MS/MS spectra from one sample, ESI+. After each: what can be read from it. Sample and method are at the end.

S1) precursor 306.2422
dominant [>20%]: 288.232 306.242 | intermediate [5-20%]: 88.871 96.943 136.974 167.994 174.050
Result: Composition C19H32NO2+; not identified further. Elutes at 4.5 min.

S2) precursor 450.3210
dominant [>20%]: 76.039 [C2H6NO2+] 321.259 339.268 [C24H35O+] 414.301 [C26H40NO3+ loss of 2 H2O] 432.311 [C26H42NO4+ loss of H2O] | intermediate [5-20%]: 70.993 73.940 85.065 [C5H9O+] 95.085 [C7H11+] 119.863 121.101 [C9H13+] 125.001 135.117 [C10H15+] 159.117 [C12H15+] 169.854 203.018 229.160
Result: [M+H]+ of C26H43NO5; probably Glycoursodeoxycholic acid, CC(CCC(=O)NCC(=O)O)C1CCC2C3C(O)CC4CC(O)CCC4(C)C3CCC12C or a near isomer. Class: Steroids and steroid derivatives. (p = 0.88). Elutes at 4.5 min.

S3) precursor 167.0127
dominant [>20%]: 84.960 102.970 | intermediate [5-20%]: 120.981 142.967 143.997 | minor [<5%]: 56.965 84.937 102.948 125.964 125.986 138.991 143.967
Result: Likely inorganic or metal-containing ion. (p = 0.80). Elutes at 4.6 min.

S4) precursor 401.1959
dominant [>20%]: 135.080 [C9H11O+] 173.096 [C12H13O+] 209.117 [C12H17O3+] | minor [<5%]: 68.004 85.922 107.049 179.139 224.945 233.118 292.043
Result: Ion C23H29O6+, likely [M+H]+ of C23H28O6; structure open. Class: Benzene and substituted derivatives. (p = 0.79). Elutes at 4.6 min.

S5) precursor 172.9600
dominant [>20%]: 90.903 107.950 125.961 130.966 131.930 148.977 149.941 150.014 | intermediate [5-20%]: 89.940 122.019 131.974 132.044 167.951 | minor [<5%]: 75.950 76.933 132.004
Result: Likely inorganic or metal-containing ion. (p = 0.80). Elutes at 4.6 min.

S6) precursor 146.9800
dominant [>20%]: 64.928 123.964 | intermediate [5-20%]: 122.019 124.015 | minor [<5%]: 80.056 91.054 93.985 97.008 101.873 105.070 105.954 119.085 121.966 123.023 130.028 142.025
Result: Likely inorganic or metal-containing ion. A better scan would help confirm this. (p = 0.78). Elutes at 4.6 min.

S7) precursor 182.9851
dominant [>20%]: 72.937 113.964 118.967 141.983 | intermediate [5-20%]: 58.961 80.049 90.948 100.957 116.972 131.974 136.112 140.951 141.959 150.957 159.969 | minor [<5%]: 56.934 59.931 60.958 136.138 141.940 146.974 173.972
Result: Likely inorganic or metal-containing ion. (p = 0.80). Elutes at 4.7 min.

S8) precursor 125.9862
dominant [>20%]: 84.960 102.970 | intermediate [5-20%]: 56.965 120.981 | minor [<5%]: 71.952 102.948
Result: Likely calcium adduct ion: CaC3H4NO2+. (p = 0.65). Elutes at 4.7 min.

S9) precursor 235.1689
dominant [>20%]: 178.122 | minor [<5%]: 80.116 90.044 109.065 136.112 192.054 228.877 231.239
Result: Tentative composition C15H23O2+. Another ion of the same compound would help confirm this. Some main peaks are unassigned, so the spectrum may be mixed. Elutes at 4.7 min.

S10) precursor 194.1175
dominant [>20%]: 71.952 135.044 [C8H7O2+ loss of C3H9N] 194.117 [C11H16NO2+ (precursor)] | intermediate [5-20%]: 58.066 [C3H8N+] 111.968 112.978 129.979 130.989 | minor [<5%]: 70.942 88.952 89.962 95.085 107.049 [C7H7O+ loss of C4H9NO] 112.966 130.967 136.047 148.977 175.148
Result: Ion C11H16NO2+, likely [M]+ of C11H16NO2; structure open. (p = 0.81). Elutes at 4.7 min.
Ranked candidates for C11H16NO2 [M]+: (4-carboxyphenyl)methyl-trimethylazanium, C[N+](C)(C)Cc1ccc(C(=O)O)cc1, p=48%; (3-carboxyphenyl)methyl-trimethylazanium, C[N+](C)(C)Cc1cccc(C(=O)O)c1, p=3%; other, p=49%

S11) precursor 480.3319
dominant [>20%]: 316.263 [C21H34NO+] 480.331 [C27H46NO6+ (precursor)] | intermediate [5-20%]: 288.266 317.266 334.273 [C21H36NO2+]
Result: Composition C27H46NO6+; not identified further. A better scan would help confirm this. (p = 0.91). Elutes at 4.8 min.

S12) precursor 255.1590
dominant [>20%]: 109.101 [C8H13+] 195.138 [C12H19O2+ loss of C2H4O2] | intermediate [5-20%]: 57.070 [C4H9+] 139.075 [C8H11O2+] 149.133 [C11H17+] 151.148 [C11H19+] 167.143 [C11H19O+ loss of C3H4O3] 176.938 232.928 250.939 | minor [<5%]: 74.990 84.960 108.059 125.096 135.080 [C9H11O+] 137.096 [C9H13O+] 153.090 173.175 255.159 [C14H23O4+ (precursor)]
Result: Ion C14H23O4+, likely [M+H]+ of C14H22O4; structure open. (p = 0.89). Elutes at 4.8 min.

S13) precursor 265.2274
dominant [>20%]: 69.045 [C3H5N2+] 265.227 [C16H29N2O+ (precursor)] | intermediate [5-20%]: 220.169 [C14H22NO+ loss of C2H7N] | minor [<5%]: 129.968
Result: Tentative composition C16H29N2O+. (p = 0.84). Elutes at 4.8 min.

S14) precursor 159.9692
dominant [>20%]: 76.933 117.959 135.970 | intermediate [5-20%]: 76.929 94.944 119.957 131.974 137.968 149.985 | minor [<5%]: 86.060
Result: Likely inorganic or metal-containing ion. (p = 0.80). Elutes at 4.8 min.

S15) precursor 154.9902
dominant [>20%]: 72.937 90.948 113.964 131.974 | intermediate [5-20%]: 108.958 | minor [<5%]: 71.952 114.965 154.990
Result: Likely inorganic or metal-containing ion. (p = 0.80). Elutes at 4.8 min.

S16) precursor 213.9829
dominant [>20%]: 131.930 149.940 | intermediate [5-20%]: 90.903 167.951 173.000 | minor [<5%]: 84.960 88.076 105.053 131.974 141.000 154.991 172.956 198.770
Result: Likely inorganic or metal-containing ion. (p = 0.80). Elutes at 4.9 min.

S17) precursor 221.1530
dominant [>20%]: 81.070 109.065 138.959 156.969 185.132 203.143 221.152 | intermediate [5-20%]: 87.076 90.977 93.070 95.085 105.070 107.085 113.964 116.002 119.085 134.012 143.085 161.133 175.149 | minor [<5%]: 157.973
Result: Losses from the precursor: H2O to 203.143, 2 H2O to 185.132, CH2O2 to 175.149. By mass alone: 161.133 C12H17+, 119.085 C9H11+, 109.065 C7H9O+, 107.085 C8H11+, 105.070 C8H9+, 95.085 C7H11+, 93.070 C7H9+, 81.070 C6H9+. Elutes at 4.9 min.

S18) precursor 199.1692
dominant [>20%]: 67.054 [C5H7+] 74.097 81.070 [C6H9+] 93.070 [C7H9+] 95.085 [C7H11+] 107.085 [C8H11+ loss of C4H12O2] 117.959 121.101 [C9H13+ loss of C3H10O2] 123.117 [C9H15+ loss of C3H8O2] 163.148 [C12H19+ loss of 2 H2O] 199.168 [C12H23O2+ (precursor)] | intermediate [5-20%]: 69.070 [C5H9+] 71.049 [C4H7O+] 79.054 [C6H7+] 83.085 [C6H11+] 85.065 [C5H9O+] 91.054 [C7H7+] 97.101 [C7H13+] 99.080 [C6H11O+] 100.076 135.970 158.154
Result: Ion C12H23O2+, likely [M+H]+ of C12H22O2; structure open. (p = 0.83). Elutes at 4.9 min.

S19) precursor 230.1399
dominant [>20%]: 230.140 [C12H16N5+ (precursor)] | intermediate [5-20%]: 124.087 [C6H10N3+] 148.087 [C8H10N3+ loss of C4H6N2] 149.081 [C7H9N4+ loss of C5H7N] 213.128 | minor [<5%]: 171.897
Result: Ion C12H16N5+, likely [M+H]+ of C12H15N5; structure open. (p = 0.84). Elutes at 4.9 min.

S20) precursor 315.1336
dominant [>20%]: 164.071 [C9H10NO2+] | intermediate [5-20%]: 55.985 61.033 63.924 133.068 162.984 197.056 [C8H9N2O4+] 268.913 273.088
Result: Ion C17H19N2O4+, likely [M+H]+ of C17H18N2O4; structure open. (p = 0.82). Elutes at 4.9 min.
Ranked candidates for C17H18N2O4 [M+H]+: COC(=O)Nc1ccc(Cc2ccc(NC(=O)OC)cc2)cc1, p=16%; other, p=84%

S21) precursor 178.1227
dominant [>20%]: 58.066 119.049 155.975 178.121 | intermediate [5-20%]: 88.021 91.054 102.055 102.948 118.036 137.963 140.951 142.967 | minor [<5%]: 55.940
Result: Composition C11H16NO+; not identified further. Elutes at 4.9 min.

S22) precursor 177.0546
dominant [>20%]: 102.055 149.023 [C8H5O3+ loss of C2H4] | intermediate [5-20%]: 56.050 93.069 [C7H9+ loss of C3O3] 107.086 119.049 [C8H7O+ loss of C2H2O2] 135.044 [C8H7O2+ loss of C2H2O] 150.026 153.936 | minor [<5%]: 172.152
Result: Likely Monoethyl phthalate, CCOC(=O)c1ccccc1C(=O)O (C10H10O4, [M+H-H2O]+). (p = 0.72). Elutes at 5.0 min.
Ranked candidates for C10H10O4 [M+H-H2O]+: Monoethyl phthalate, CCOC(=O)c1ccccc1C(=O)O, p=72%; other, p=28%

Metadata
Organism or sample type: Homo sapiens
Acquired on: Q Exactive
Study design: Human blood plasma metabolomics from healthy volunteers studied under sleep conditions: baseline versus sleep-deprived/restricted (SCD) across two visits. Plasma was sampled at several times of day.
Sample metadata: material: blood plasma; clinical group: sleep deprivation; extract: methanol-water (4:1); time: Visit1; sampling clock time: 17:20; method: C18 positive mode Q Exactive
Title: ONR Primary - Human-Plasma
